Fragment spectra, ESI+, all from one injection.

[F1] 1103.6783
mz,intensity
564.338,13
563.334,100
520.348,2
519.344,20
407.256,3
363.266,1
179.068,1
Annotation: Ion formula C66H96NaO12+; adduct and structure open. Some main peaks are unassigned, so the spectrum may be mixed. Retention time: 7.6 min.

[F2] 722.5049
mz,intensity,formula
722.500,7,C37H72NO12+ (precursor)
581.510,9,
291.232,55,C19H31O2+
247.206,30,C17H27O+
209.117,6,C12H17O3+
177.112,23,C8H17O4+
175.096,6,C8H15O4+
165.091,16,C10H13O2+
147.080,8,C10H11O+
133.086,100,C6H13O3+
131.070,13,C6H11O3+
123.080,7,
121.065,11,C8H9O+
113.060,6,C6H9O2+
Annotation: Tentatively CCCCCCCCCc1ccc(OCCOCCOCCOCCOCCOCCOCCOCCOCCOCCOCCO)cc1 or a related isomer (C37H68O12, [M+NH4]+). Likely class: Phenol ethers. Retention time: 7.7 min.
Possible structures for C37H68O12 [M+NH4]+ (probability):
CCCCCCCCCc1ccc(OCCOCCOCCOCCOCCOCCOCCOCCOCCOCCOCCO)cc1: 39%
CCCCCCC(C)(C)c1ccc(OCCOCCOCCOCCOCCOCCOCCOCCOCCOCCOCCO)cc1: 5%
CCC(C)CCC(CC)c1ccc(OCCOCCOCCOCCOCCOCCOCCOCCOCCOCCOCCO)cc1: 5%
CCCCCC(C)(CC)c1ccc(OCCOCCOCCOCCOCCOCCOCCOCCOCCOCCOCCO)cc1: 4%
something else: 47%

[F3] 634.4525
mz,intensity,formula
335.258,9,C21H35O3+
292.235,7,
291.232,65,C19H31O2+
273.221,8,C19H29O+
247.206,31,C17H27O+
209.117,8,C12H17O3+
191.107,8,C12H15O2+
177.112,30,C8H17O4+
165.091,22,C10H13O2+
147.080,9,C10H11O+
133.086,100,C6H13O3+
131.070,13,C6H11O3+
123.080,6,
121.065,11,C8H9O+
Annotation: Tentatively Nonoxynol-9, CCCCCCCCCc1ccc(OCCOCCOCCOCCOCCOCCOCCOCCOCCO)cc1 (C33H60O10, [M+NH4]+). Likely class: Phenol ethers. Retention time: 7.7 min.
Possible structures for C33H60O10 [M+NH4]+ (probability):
Nonoxynol-9, CCCCCCCCCc1ccc(OCCOCCOCCOCCOCCOCCOCCOCCOCCO)cc1: 65%
CCC(C)CC(C)(CC)c1ccc(OCCOCCOCCOCCOCCOCCOCCOCCOCCO)cc1: 6%
CCC(C)CCC(CC)c1ccc(OCCOCCOCCOCCOCCOCCOCCOCCOCCO)cc1: 5%
CCCCCCC(C)(C)c1ccc(OCCOCCOCCOCCOCCOCCOCCOCCOCCO)cc1: 4%
something else: 20%

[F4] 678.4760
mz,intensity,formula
537.487,36,C34H65O4+ (CH3NO7 lost)
335.259,7,C21H35O3+
292.235,7,
291.232,57,C19H31O2+
273.221,7,C19H29O+
247.206,31,C17H27O+
209.117,8,C12H17O3+
177.112,22,C8H17O4+
175.097,7,C8H15O4+
165.091,19,C10H13O2+
147.080,9,C10H11O+
133.086,100,C6H13O3+
131.070,12,C6H11O3+
121.065,11,C8H9O+
Annotation: Tentatively CCCCCCCCCc1ccc(OCCOCCOCCOCCOCCOCCOCCOCCOCCOCCO)cc1 or a related isomer (C35H64O11, [M+NH4]+). Likely class: Phenol ethers. Retention time: 7.7 min.
Possible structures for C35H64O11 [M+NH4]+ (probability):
CCCCCCCCCc1ccc(OCCOCCOCCOCCOCCOCCOCCOCCOCCOCCO)cc1: 20%
CCCCCC(C)(CC)c1ccc(OCCOCCOCCOCCOCCOCCOCCOCCOCCOCCO)cc1: 3%
something else: 77%

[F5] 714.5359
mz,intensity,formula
251.185,1,
233.175,2,
215.164,6,C12H23O3+
181.083,1,
175.133,7,C9H19O3+
159.138,4,
158.126,5,
157.122,100,C9H17O2+
123.081,2,
123.042,1,
117.091,15,C6H13O2+
116.079,2,
115.075,43,C6H11O2+
101.096,9,C6H13O+
Annotation: Ion formula probably C36H76NO12+. Retention time: 7.7 min.
Possible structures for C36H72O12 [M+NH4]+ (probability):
C=CCOCC(C)OCC(C)OCC(C)OCC(C)OCC(C)OCC(C)OCC(C)OCC(C)OCC(C)OCC(C)OCC(C)O (in silico): 9%
C=CCOC(C)COC(C)COC(C)COC(C)COC(C)COC(C)COC(C)COC(C)COC(C)COC(C)COC(C)CO (in silico): 4%
something else: 87%

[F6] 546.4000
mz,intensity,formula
529.373,9,C29H53O8+ (NH3 lost)
403.233,21,C20H35O8+ (C9H21N lost)
335.258,8,
315.180,6,C16H27O6+
292.235,8,
291.232,62,C19H31O2+
273.221,6,C19H29O+
247.206,31,C17H27O+
209.117,22,C12H17O3+
177.112,31,
165.091,38,C10H13O2+
147.081,8,C10H11O+
133.086,100,
121.065,21,C8H9O+
Annotation: Tentatively CCCCCCCCCc1ccc(OCCOCCOCCOCCOCCOCCOCCO)cc1 or a related isomer (C29H52O8, [M+NH4]+). Retention time: 7.7 min.
Possible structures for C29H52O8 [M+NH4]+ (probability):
CCCCCCCCCc1ccc(OCCOCCOCCOCCOCCOCCOCCO)cc1: 21%
CCCCCCC(C)(C)c1ccc(OCCOCCOCCOCCOCCOCCOCCO)cc1: 17%
something else: 62%

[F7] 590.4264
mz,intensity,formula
447.258,5,C22H39O9+ (C9H21N lost)
335.258,7,
292.235,7,
291.232,59,C19H31O2+
247.206,24,C17H27O+
209.117,12,C12H17O3+
191.107,6,C12H15O2+
177.112,26,
165.091,29,C10H13O2+
147.081,8,C10H11O+
133.086,100,
131.070,6,C6H11O3+
123.080,6,
121.065,15,C8H9O+
Annotation: Tentatively CCCCCCCCCc1ccc(OCCOCCOCCOCCOCCOCCOCCOCCO)cc1 or a related isomer (C31H56O9, [M+NH4]+). Retention time: 7.7 min.
Possible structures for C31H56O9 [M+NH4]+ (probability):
CCCCCCCCCc1ccc(OCCOCCOCCOCCOCCOCCOCCOCCO)cc1: 32%
CCCCCCC(C)(C)c1ccc(OCCOCCOCCOCCOCCOCCOCCOCCO)cc1: 6%
CCC(C)CCC(CC)c1ccc(OCCOCCOCCOCCOCCOCCOCCOCCO)cc1: 4%
CCCCC(CCCC)c1ccc(OCCOCCOCCOCCOCCOCCOCCOCCO)cc1: 4%
CCCCCC(C)(CC)c1ccc(OCCOCCOCCOCCOCCOCCOCCOCCO)cc1: 3%
something else: 51%

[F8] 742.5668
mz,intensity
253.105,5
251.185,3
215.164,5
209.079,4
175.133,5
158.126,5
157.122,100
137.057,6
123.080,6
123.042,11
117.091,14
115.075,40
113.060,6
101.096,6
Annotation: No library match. Formula: undetermined. Low-mass fragments fit 157.122 C9H17O2+, 113.060 C6H9O2+, 101.096 C6H13O+. Retention time: 7.7 min.

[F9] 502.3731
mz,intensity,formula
485.347,14,C27H49O7+ (NH3 lost)
360.209,8,
359.206,65,C18H31O7+ (C9H21N lost)
315.180,11,C16H27O6+ (C11H25NO lost)
292.235,8,
291.232,64,
271.154,11,C14H23O5+
247.206,28,C17H27O+
209.117,33,C12H17O3+
177.112,34,
165.091,74,C10H13O2+
147.081,11,C10H11O+
133.086,100,
121.065,34,C8H9O+
Annotation: Tentatively CCCCCCCCCc1ccc(OCCOCCOCCOCCOCCOCCO)cc1 or a related isomer (C27H48O7, [M+NH4]+). Likely class: Benzene and substituted derivatives. Retention time: 7.7 min.
Possible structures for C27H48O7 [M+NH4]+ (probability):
CCCCCCCCCc1ccc(OCCOCCOCCOCCOCCOCCO)cc1: 37%
CCCCCCC(C)(C)c1ccc(OCCOCCOCCOCCOCCOCCO)cc1: 29%
CCC(C)CCC(CC)c1ccc(OCCOCCOCCOCCOCCOCCO)cc1: 4%
something else: 30%

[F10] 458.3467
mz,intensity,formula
441.320,12,C25H45O6+ (NH3 lost)
315.180,100,C16H27O6+ (C9H21N lost)
291.232,28,
269.136,11,
247.206,18,C17H27O+
209.117,33,C12H17O3+
177.112,13,
165.091,54,C10H13O2+
147.080,9,C10H11O+
137.057,12,
133.086,67,
123.080,18,
123.042,17,
121.065,33,C8H9O+
Annotation: Tentatively CCCCCCC(C)(C)c1ccc(OCCOCCOCCOCCOCCO)cc1 or a related isomer (C25H44O6, [M+NH4]+). Likely class: Benzene and substituted derivatives. Retention time: 7.8 min.
Possible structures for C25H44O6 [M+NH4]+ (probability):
CCCCCCC(C)(C)c1ccc(OCCOCCOCCOCCOCCO)cc1: 43%
CCCCCCCCCc1ccc(OCCOCCOCCOCCOCCO)cc1: 11%
CCCCCC(C)(CC)c1ccc(OCCOCCOCCOCCOCCO)cc1: 4%
CCC(C)CCC(CC)c1ccc(OCCOCCOCCOCCOCCO)cc1: 4%
something else: 38%

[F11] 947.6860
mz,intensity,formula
584.283,4,
575.380,4,
282.758,4,
233.174,10,C12H25O4+
188.885,4,
175.133,41,C9H19O3+
157.122,8,C9H17O2+
123.080,4,
123.042,7,
118.094,4,
117.091,100,C6H13O2+
115.075,39,C6H11O2+
113.060,4,
111.080,4,
Annotation: Tentatively CC(O)COC(C)COC(C)COC(C)COC(C)COC(C)COC(C)COC(C)COC(C)COC(C)COC(C)COC(C)COC(C)COC(C)COC(C)COC(C)CO or a related isomer (C48H98O17, [M+H]+). Retention time: 7.8 min.
Possible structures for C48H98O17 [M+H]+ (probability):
CC(O)COC(C)COC(C)COC(C)COC(C)COC(C)COC(C)COC(C)COC(C)COC(C)COC(C)COC(C)COC(C)COC(C)COC(C)COC(C)CO: 41%
something else: 59%

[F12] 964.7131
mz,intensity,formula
775.602,2,
233.174,8,C12H25O4+
176.136,2,
175.133,38,C9H19O3+
173.117,2,
159.138,4,C9H19O2+
158.118,3,
157.122,10,C9H17O2+
123.080,5,
117.091,100,C6H13O2+
116.078,2,
115.075,36,C6H11O2+
113.060,2,
101.096,4,
Annotation: Likely CC(O)COC(C)COC(C)COC(C)COC(C)COC(C)COC(C)COC(C)COC(C)COC(C)COC(C)COC(C)COC(C)COC(C)COC(C)COC(C)CO (C48H98O17, [M+NH4]+). Likely class: Organooxygen compounds. Retention time: 7.8 min.
Possible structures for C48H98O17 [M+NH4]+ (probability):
CC(O)COC(C)COC(C)COC(C)COC(C)COC(C)COC(C)COC(C)COC(C)COC(C)COC(C)COC(C)COC(C)COC(C)COC(C)COC(C)CO: 73%
something else: 27%

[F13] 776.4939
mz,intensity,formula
437.341,17,C30H45O2+
420.334,14,
419.331,100,C30H43O+
361.289,28,C27H37+
215.179,16,C16H23+
201.164,28,C15H21+
187.148,15,C14H19+
177.164,15,C13H21+
175.148,16,C13H19+
173.132,15,C13H17+
159.117,15,C12H15+
147.117,14,C11H15+
113.060,16,C6H9O2+
109.101,14,C8H13+
Annotation: Ion formula probably C43H70NO11+. Retention time: 7.8 min.

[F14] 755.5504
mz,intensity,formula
237.110,4,
175.133,6,C9H19O3+
164.008,4,
158.126,6,
157.122,100,C9H17O2+
141.091,4,
139.075,4,
137.057,5,
123.080,8,
123.042,11,
117.091,19,C6H13O2+
115.075,57,C6H11O2+
111.081,4,
101.096,5,C6H13O+
Annotation: Ion formula probably C39H79O13+. Retention time: 7.9 min.
Possible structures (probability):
C=CCOC(C)COC(C)COC(C)COC(C)COC(C)COC(C)COC(C)COC(C)COC(C)COC(C)COC(C)COC(C)CO as [M+H]+ (in silico): 7%
C=CCOCC(C)OCC(C)OCC(C)OCC(C)OCC(C)OCC(C)OCC(C)OCC(C)OCC(C)OCC(C)OCC(C)OCC(C)O as [M+H]+ (in silico): 6%
CC(O)COC(C)COC(C)COC(C)COC(C)COC(C)COC(C)COC(C)COC(C)COC(C)COC(C)COC(C)COC(C)CO as [M+H-H2O]+: 4%
something else: 83%

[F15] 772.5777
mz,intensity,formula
715.489,2,
233.175,3,
215.164,6,C12H23O3+
175.133,7,C9H19O3+
173.117,1,
159.138,4,
158.126,3,
157.122,100,C9H17O2+
137.057,1,
123.042,1,
117.091,17,C6H13O2+
115.075,38,C6H11O2+
113.060,1,
101.096,8,C6H13O+
Annotation: Ion formula probably C39H82NO13+. Retention time: 7.9 min.
Possible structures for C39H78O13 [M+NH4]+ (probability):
C=CCOCC(C)OCC(C)OCC(C)OCC(C)OCC(C)OCC(C)OCC(C)OCC(C)OCC(C)OCC(C)OCC(C)OCC(C)O (in silico): 9%
C=CCOC(C)COC(C)COC(C)COC(C)COC(C)COC(C)COC(C)COC(C)COC(C)COC(C)COC(C)COC(C)CO (in silico): 4%
something else: 87%

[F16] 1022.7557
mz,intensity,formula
937.832,3,
775.649,3,
267.086,2,
233.175,10,C12H25O4+
197.079,4,
176.136,2,
175.133,39,C9H19O3+
159.138,4,C9H19O2+
157.122,11,C9H17O2+
123.080,3,
123.042,4,
117.091,100,C6H13O2+
115.075,42,C6H11O2+
101.096,5,C6H13O+
Annotation: Tentatively CC(O)COC(C)COC(C)COC(C)COC(C)COC(C)COC(C)COC(C)COC(C)COC(C)COC(C)COC(C)COC(C)COC(C)COC(C)COC(C)COC(C)CO (C51H104O18, [M+NH4]+). Retention time: 7.9 min.
Possible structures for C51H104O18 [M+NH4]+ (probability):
CC(O)COC(C)COC(C)COC(C)COC(C)COC(C)COC(C)COC(C)COC(C)COC(C)COC(C)COC(C)COC(C)COC(C)COC(C)COC(C)COC(C)CO: 58%
something else: 42%

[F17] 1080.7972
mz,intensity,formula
1040.615,2,
506.867,2,
298.711,2,
251.186,2,
233.174,10,C12H25O4+
175.133,33,C9H19O3+
158.118,3,
157.122,8,C9H17O2+
123.081,2,
123.042,2,
118.094,2,
117.091,100,C6H13O2+
115.075,27,C6H11O2+
101.096,4,
Annotation: Ion C54H114NO19+, likely [M+NH4]+ of C54H110O19; structure open. Likely class: Organooxygen compounds. Retention time: 8.0 min.
Possible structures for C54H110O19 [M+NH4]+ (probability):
CC(O)COC(C)COC(C)COC(C)COC(C)COC(C)COC(C)COC(C)COC(C)COC(C)COC(C)COC(C)COC(C)COC(C)COC(C)COC(C)COC(C)COC(C)CO: 46%
something else: 54%

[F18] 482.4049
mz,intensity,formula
441.297,6,
284.179,5,
283.175,71,C12H27O7+ (C13H29N lost)
239.149,8,C10H23O6+
237.110,4,
195.123,7,C8H19O5+
181.083,4,
177.112,38,
137.057,5,
134.089,3,
133.086,100,
130.087,5,
123.080,4,
123.042,9,
Annotation: Ion C25H56NO7+, likely [M+NH4]+ of C25H52O7; structure open. Likely class: Organooxygen compounds. Retention time: 8.1 min.
Possible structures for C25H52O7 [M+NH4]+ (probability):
CCCCCCCCCCCCCOCCOCCOCCOCCOCCOCCO: 24%
CCCCCCCCCCCC(C)OCCOCCOCCOCCOCCOCCO (in silico): 8%
something else: 68%

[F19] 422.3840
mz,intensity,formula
405.336,6,
239.149,8,
196.126,8,
195.123,100,C8H19O5+
193.084,7,
177.112,11,
151.096,7,C6H15O4+
133.086,39,
123.080,12,
123.042,9,
113.060,6,C6H9O2+
109.101,8,C8H13+
109.065,5,C7H9O+
101.060,5,C5H9O2+
Annotation: Ion C23H52NO5+, likely [M+NH4]+ of C23H48O5; structure open. Retention time: 8.1 min.
Possible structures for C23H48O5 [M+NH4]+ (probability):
2-[2-[2-(2-pentadecoxyethoxy)ethoxy]ethoxy]ethanol, CCCCCCCCCCCCCCCOCCOCCOCCOCCO: 48%
something else: 52%

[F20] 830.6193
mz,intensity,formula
233.175,5,C12H25O4+
215.164,5,C12H23O3+
209.078,3,
195.099,4,
181.083,4,
175.133,5,C9H19O3+
158.126,5,
157.122,100,C9H17O2+
137.057,4,
123.080,9,
123.041,8,
117.091,19,C6H13O2+
115.075,46,C6H11O2+
101.096,8,C6H13O+
Annotation: Ion formula probably C42H88NO14+. Retention time: 8.1 min.
Possible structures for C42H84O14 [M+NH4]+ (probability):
C=CCOC(C)COC(C)COC(C)COC(C)COC(C)COC(C)COC(C)COC(C)COC(C)COC(C)COC(C)COC(C)COC(C)CO (in silico): 6%
C=CCOCC(C)OCC(C)OCC(C)OCC(C)OCC(C)OCC(C)OCC(C)OCC(C)OCC(C)OCC(C)OCC(C)OCC(C)OCC(C)O (in silico): 6%
something else: 88%

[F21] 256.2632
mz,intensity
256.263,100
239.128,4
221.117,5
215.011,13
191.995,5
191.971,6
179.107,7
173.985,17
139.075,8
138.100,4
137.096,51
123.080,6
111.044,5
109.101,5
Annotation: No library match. Formula: undetermined. Retention time: 8.2 min.

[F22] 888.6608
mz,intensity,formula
283.019,3,
233.175,2,
215.164,5,C12H23O3+
175.133,9,C9H19O3+
159.138,3,
158.125,4,
157.122,100,C9H17O2+
137.057,1,
123.080,2,
123.042,4,
117.091,18,C6H13O2+
116.079,1,
115.075,45,C6H11O2+
101.096,8,C6H13O+
Annotation: Ion formula probably C45H94NO15+. Retention time: 8.2 min.

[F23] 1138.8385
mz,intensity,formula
625.729,4,
397.457,4,
387.964,4,
293.753,3,
233.175,7,C12H25O4+
216.765,3,
175.133,34,C9H19O3+
159.138,3,
157.122,10,C9H17O2+
123.041,5,
118.094,3,
117.091,100,C6H13O2+
115.075,34,C6H11O2+
101.096,8,C6H13O+
Annotation: Tentatively CC(O)COC(C)COC(C)COC(C)COC(C)COC(C)COC(C)COC(C)COC(C)COC(C)COC(C)COC(C)COC(C)COC(C)COC(C)COC(C)COC(C)COC(C)COC(C)CO (C57H116O20, [M+NH4]+). Retention time: 8.2 min.
Possible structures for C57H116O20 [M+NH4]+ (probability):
CC(O)COC(C)COC(C)COC(C)COC(C)COC(C)COC(C)COC(C)COC(C)COC(C)COC(C)COC(C)COC(C)COC(C)COC(C)COC(C)COC(C)COC(C)COC(C)CO: 59%
something else: 41%

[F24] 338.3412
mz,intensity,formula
338.342,100,C22H44NO+ (precursor)
321.315,46,C22H41O+ (NH3 lost)
303.305,48,C22H39+ (H2O + NH3 lost)
209.078,44,
163.148,20,C12H19+ (C10H25NO lost)
149.133,31,C11H17+ (C11H27NO lost)
139.112,18,C9H15O+ (C13H29N lost)
135.117,35,C10H15+
123.117,26,C9H15+
123.041,20,
121.101,26,C9H13+
114.091,21,C6H12NO+
111.117,25,C8H15+
109.101,41,C8H13+
Annotation: A weak lead: FA 22:1 amide, C22H43NO, [M+H]+. Retention time: 8.2 min.

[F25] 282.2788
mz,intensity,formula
282.279,100,C18H36NO+ (precursor)
265.252,32,C18H33O+ (NH3 lost)
247.242,56,C18H31+ (H2O + NH3 lost)
163.148,13,
149.133,26,C11H17+ (C7H19NO lost)
135.117,29,C10H15+ (C8H21NO lost)
128.107,12,C7H14NO+ (C11H22 lost)
123.117,12,C9H15+ (C9H21NO lost)
123.080,14,
121.101,20,C9H13+ (C9H23NO lost)
114.091,17,C6H12NO+ (C12H24 lost)
111.117,21,C8H15+ (C10H21NO lost)
111.080,16,C7H11O+ (C11H25N lost)
109.101,23,C8H13+ (C10H23NO lost)
Annotation: A weak lead: FA 18:1 amide, C18H35NO, [M+H]+. Retention time: 8.2 min.

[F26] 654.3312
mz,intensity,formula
638.309,10,
637.305,43,C33H51O8P2+ (NH3 lost)
582.246,17,
581.243,100,C29H43O8P2+ (C4H11N lost)
526.183,3,
525.180,19,C25H35O8P2+ (C8H19N lost)
469.117,1,
393.086,2,
Annotation: Ion formula probably C33H54NO8P2+. The call may need more than this one scan. Retention time: 8.3 min.
Possible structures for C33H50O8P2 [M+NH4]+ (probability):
CC(C)(C)c1ccc(OP2(=O)OCC3(CO2)COP(=O)(Oc2ccc(C(C)(C)C)cc2C(C)(C)C)OC3)c(C(C)(C)C)c1: 30%
something else: 70%

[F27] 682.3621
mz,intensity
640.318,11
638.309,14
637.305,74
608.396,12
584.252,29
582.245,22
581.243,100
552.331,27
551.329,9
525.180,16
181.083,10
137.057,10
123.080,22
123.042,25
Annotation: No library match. Formula: undetermined. Mass differences fit C3H6 to 640.318, C2H7N to 637.305. Retention time: 8.3 min.

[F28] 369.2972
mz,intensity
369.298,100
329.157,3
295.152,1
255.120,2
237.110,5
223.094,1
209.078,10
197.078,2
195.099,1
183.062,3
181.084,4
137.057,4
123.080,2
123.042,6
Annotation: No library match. Formula: undetermined. Retention time: 8.3 min.

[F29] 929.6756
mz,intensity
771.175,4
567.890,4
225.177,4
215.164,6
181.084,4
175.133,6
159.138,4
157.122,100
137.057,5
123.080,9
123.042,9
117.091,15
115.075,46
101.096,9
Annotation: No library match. Formula: undetermined. Low-mass fragments fit 157.122 C9H17O2+, 101.096 C6H13O+. Retention time: 8.3 min.

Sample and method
Organism or sample type: Streptomyces sp.
Acquired on: Q Exactive
This injection: method: C18 reversed phase, positive mode DDA, Q Exactive; extract: methanol; material: culture extract; time: 14 days; medium: ISP-2 agar
Title: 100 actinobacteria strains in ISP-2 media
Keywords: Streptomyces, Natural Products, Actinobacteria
